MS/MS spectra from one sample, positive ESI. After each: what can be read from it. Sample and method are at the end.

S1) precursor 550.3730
strong (>30%): 276.1575 [C16H22NO3+] 550.3683 [precursor] 185.0794 [C9H13O4+] 235.1354 [C17H17N+•] 258.1507 434.2928 378.2256 [C21H32NO5+] 322.1692 186.0833 217.1221 [C14H17O2+]
What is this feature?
Best ion formula, uncertain: C31H52NO7+. Observed at 10.1 min.

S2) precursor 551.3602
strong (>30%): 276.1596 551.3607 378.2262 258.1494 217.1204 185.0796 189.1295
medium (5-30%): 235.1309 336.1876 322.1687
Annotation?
Unassigned. Observed at 10.1 min.

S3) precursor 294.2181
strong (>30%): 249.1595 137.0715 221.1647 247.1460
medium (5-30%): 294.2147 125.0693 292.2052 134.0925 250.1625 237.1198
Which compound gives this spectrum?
Mass differences fit C2H7N to 249.1595. Observed at 10.1 min.

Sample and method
Organism or sample type: Cutibacterium acnes
Acquired on: maXis
Preparation in this study: Supernatant freeze-dried, extracted with methanol-water (4:1); UPLC C18 Kinetex 1.7 um 50x2.1 mm, maXis Q-TOF, ESI positive.
This injection: medium: BHI broth, anaerobic; material: culture supernatant; extract: methanol-water (4:1); time: day 8; treatment: monoculture; strain: KPA171202
Dataset: C.acnes and S.aureus BHI coculture
Tags: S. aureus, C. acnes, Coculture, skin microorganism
